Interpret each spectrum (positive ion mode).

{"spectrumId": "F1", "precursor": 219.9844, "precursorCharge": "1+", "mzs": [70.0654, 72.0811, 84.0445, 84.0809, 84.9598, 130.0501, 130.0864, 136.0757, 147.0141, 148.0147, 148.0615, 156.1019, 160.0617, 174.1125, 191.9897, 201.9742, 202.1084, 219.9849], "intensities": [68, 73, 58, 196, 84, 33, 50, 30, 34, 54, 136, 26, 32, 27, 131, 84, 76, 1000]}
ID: Losses from the precursor: H2O to 201.9742, CO to 191.9897. No confident formula. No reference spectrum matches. Eluted at 0.3 min.

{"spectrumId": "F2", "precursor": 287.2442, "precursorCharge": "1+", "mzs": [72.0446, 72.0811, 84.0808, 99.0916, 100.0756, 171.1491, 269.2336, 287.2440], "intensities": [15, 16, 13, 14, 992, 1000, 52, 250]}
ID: Fragment formulas: 171.1491 C9H19N2O+, 100.0756 C5H10NO+. [M+H]+ of C14H30N4O2, probably N1,N12-Diacetylspermine, CC(=O)NCCCNCCCCNCCCNC(C)=O. Likely class: Carboximidic acids and derivatives. Estimated probability 0.73. Eluted at 0.3 min.
Structure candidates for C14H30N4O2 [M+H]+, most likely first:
- N1,N12-Diacetylspermine, CC(=O)NCCCNCCCCNCCCNC(C)=O (0.73)
- not listed (0.27)

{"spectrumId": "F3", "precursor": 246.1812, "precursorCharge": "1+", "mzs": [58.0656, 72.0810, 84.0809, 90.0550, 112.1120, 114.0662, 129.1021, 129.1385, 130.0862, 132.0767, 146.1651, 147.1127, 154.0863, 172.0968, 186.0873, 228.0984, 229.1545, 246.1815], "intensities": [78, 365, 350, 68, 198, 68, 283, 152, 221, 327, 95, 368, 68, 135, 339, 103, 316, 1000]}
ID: Losses from the precursor: NH3 to 229.1545. Assigned ions: 229.1545 C11H21N2O3+, 147.1127 C6H15N2O2+, 132.0767 C4H10N3O2+, 129.1021 C6H13N2O+, 84.0809 C5H10N+, 72.0810 C4H10N+. [M+H]+ of C11H23N3O3, probably N8-succinylspermidine, NCCCNCCCCNC(=O)CCC(=O)O. Estimated probability 0.74. Eluted at 0.3 min.
Structure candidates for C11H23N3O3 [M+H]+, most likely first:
- N8-succinylspermidine, NCCCNCCCCNC(=O)CCC(=O)O (0.74)
- 4-[4-aminobutyl(3-aminopropyl)amino]-4-oxobutanoic acid, NCCCCN(CCCN)C(=O)CCC(=O)O (0.04)
- not listed (0.22)

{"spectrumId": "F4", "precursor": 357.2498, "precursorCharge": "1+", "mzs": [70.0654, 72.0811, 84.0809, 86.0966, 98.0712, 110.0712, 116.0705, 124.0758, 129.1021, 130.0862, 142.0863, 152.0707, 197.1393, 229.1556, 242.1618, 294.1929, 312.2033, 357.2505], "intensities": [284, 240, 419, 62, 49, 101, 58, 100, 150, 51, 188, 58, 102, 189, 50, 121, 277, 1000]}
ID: Formula candidates: C17H33N4O4+, score 0.53. The first would be C17H32N4O4 as [M+H]+. Assuming C17H33N4O4+: fragments: 229.1556 C11H21N2O3+, 142.0863 C7H12NO2+, 129.1021 C6H13N2O+, 84.0809 C5H10N+, 72.0811 C4H10N+, 70.0654 C4H8N+. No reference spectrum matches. Eluted at 0.3 min.

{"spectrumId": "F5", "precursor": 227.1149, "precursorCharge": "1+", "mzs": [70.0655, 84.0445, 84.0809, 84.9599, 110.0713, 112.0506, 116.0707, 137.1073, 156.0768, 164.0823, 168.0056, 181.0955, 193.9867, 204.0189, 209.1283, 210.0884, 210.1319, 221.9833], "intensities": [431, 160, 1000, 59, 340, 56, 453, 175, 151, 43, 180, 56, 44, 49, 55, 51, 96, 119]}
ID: Best ion formula, uncertain: C9H20KN2O2+. Another ion of the same compound would help confirm this. Estimated probability 0.55. Eluted at 0.3 min.

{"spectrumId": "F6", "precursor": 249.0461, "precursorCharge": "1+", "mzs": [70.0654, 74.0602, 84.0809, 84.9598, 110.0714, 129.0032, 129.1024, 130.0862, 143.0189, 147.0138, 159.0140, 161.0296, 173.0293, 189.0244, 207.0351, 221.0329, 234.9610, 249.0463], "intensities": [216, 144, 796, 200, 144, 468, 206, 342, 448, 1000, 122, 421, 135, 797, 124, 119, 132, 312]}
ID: Losses from the precursor: C2H2O to 207.0351, C2H4O2 to 189.0244. No confident formula. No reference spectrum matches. Eluted at 0.3 min.

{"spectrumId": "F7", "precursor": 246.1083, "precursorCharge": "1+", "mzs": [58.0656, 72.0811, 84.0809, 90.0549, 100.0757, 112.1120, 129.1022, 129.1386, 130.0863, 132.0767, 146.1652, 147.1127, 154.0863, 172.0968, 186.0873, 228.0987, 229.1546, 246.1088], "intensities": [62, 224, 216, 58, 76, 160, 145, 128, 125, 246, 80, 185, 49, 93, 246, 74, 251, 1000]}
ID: Losses from the precursor: H2O to 228.0987, C2H4O2 to 186.0873. By mass alone: 172.0968 C8H14NO3+, 147.1127 C6H15N2O2+, 130.0863 C6H12NO2+, 129.1022 C6H13N2O+, 112.1120 C7H14N+, 100.0757 C5H10NO+, 84.0809 C5H10N+, 72.0811 C4H10N+. Often a marker: 84.0809 (lysine or pipecolate immonium); isomers are possible. No confident formula. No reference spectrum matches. Eluted at 0.3 min.

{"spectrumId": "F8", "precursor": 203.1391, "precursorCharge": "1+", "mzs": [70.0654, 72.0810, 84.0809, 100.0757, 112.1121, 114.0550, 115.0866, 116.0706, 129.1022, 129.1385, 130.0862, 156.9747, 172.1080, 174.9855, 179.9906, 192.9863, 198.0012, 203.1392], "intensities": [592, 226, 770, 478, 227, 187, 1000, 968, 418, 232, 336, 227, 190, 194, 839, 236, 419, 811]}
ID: Losses from the precursor: C2H2O3 to 129.1385. Fragments: 116.0706 C5H10NO2+, 115.0866 C5H11N2O+. C9H19N2O3+; most likely C9H18N2O3 as [M+H]+. No structure assigned. Estimated probability 0.79. Eluted at 0.3 min.

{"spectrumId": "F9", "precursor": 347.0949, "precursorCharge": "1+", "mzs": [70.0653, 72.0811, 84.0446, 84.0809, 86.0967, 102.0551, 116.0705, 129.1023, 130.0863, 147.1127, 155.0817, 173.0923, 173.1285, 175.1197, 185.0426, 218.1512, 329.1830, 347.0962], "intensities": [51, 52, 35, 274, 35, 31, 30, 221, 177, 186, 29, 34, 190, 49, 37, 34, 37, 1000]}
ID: Losses from the precursor: C6H10O5 to 185.0426. By mass alone: 173.0923 C7H13N2O3+, 130.0863 C6H12NO2+, 129.1023 C6H13N2O+, 86.0967 C5H12N+, 84.0809 C5H10N+, 84.0446 C4H6NO+, 72.0811 C4H10N+, 70.0653 C4H8N+. Often a marker: 84.0809 (lysine or pipecolate immonium), 70.0653 (proline immonium); isomers are possible. No confident formula. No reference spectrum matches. Eluted at 0.3 min.

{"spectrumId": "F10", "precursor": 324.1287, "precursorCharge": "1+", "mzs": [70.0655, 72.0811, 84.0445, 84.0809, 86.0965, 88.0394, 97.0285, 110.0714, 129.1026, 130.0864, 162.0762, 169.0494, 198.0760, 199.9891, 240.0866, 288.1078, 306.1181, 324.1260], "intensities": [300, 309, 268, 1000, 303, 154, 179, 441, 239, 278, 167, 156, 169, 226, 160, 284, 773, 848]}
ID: Losses from the precursor: H2O to 306.1181, 2 H2O to 288.1078, C6H10O5 to 162.0762. By mass alone: 130.0864 C6H12NO2+, 129.1026 C6H13N2O+, 110.0714 C5H8N3+, 86.0965 C5H12N+, 84.0809 C5H10N+, 84.0445 C4H6NO+, 72.0811 C4H10N+, 70.0655 C4H8N+. Often a marker: 110.0714 (histidine immonium), 86.0965 (leucine or isoleucine immonium), 84.0809 (lysine or pipecolate immonium); isomers are possible. No confident formula. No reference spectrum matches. Eluted at 0.4 min.

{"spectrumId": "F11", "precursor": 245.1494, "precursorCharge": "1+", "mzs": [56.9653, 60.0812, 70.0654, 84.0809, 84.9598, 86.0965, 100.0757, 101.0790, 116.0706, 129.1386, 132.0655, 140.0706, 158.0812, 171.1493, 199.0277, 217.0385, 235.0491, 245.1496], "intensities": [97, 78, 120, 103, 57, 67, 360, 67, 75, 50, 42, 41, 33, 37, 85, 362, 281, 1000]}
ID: Losses from the precursor: C2H2O3 to 171.1493. Best ion formula, uncertain: C11H21N2O4+. A better scan would help confirm this. Estimated probability 0.88. Eluted at 0.4 min.

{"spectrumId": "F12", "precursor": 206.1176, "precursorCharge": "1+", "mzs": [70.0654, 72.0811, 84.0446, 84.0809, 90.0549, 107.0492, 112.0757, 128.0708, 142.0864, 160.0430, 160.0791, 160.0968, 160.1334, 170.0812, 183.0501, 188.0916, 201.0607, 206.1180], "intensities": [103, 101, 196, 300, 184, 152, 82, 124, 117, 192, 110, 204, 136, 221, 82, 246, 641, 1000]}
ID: Losses from the precursor: C6H6 to 128.0708. Fragment formulas: 84.0809 C5H10N+, 84.0446 C4H6NO+. Best ion formula, uncertain: C12H16NO2+. Eluted at 0.4 min.

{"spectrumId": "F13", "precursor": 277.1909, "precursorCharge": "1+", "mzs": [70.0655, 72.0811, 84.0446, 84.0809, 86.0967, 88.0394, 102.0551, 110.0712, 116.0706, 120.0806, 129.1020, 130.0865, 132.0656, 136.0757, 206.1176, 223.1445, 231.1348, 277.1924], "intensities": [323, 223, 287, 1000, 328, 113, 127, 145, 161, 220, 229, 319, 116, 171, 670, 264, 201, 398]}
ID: Assigned ions: 206.1176 C12H16NO2+, 130.0865 C6H12NO2+, 86.0967 C5H12N+, 84.0809 C5H10N+, 84.0446 C4H6NO+, 70.0655 C4H8N+. Best ion formula, uncertain: C16H25N2O2+. Estimated probability 0.53. Eluted at 0.4 min.

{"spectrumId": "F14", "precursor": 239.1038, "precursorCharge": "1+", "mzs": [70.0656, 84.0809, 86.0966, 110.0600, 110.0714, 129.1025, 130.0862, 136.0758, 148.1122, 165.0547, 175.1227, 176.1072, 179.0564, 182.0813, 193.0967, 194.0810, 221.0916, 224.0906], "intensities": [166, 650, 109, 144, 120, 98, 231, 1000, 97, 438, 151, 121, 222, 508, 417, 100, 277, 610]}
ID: By mass alone: 136.0758 C8H10NO+, 130.0862 C6H12NO2+, 129.1025 C6H13N2O+, 110.0600 C6H8NO+, 86.0966 C5H12N+, 84.0809 C5H10N+, 70.0656 C4H8N+. Often a marker: 136.0758 (tyrosine immonium), 84.0809 (lysine or pipecolate immonium), 70.0656 (proline immonium); isomers are possible. No confident formula. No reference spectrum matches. Eluted at 0.4 min.

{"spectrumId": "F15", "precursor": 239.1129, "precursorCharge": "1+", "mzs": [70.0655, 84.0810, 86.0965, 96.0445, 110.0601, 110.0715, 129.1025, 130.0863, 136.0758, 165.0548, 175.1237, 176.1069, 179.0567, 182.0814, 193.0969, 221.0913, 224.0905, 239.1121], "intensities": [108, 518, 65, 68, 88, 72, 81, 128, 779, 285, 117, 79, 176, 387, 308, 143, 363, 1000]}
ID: By mass alone: 136.0758 C8H10NO+, 130.0863 C6H12NO2+, 129.1025 C6H13N2O+, 110.0715 C5H8N3+, 110.0601 C6H8NO+, 96.0445 C5H6NO+, 84.0810 C5H10N+, 70.0655 C4H8N+. Often a marker: 136.0758 (tyrosine immonium), 84.0810 (lysine or pipecolate immonium); isomers are possible. No confident formula. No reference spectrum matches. Eluted at 0.4 min.

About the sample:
Organism: Homo sapiens
Mass spectrometer: Q Exactive
Sample: clinical group: rheumatoid arthritis; treatment: Rox diet; time: 14 days before diet; material: feces
Data set: Pilot Data - Human Rheumatoid arthritis
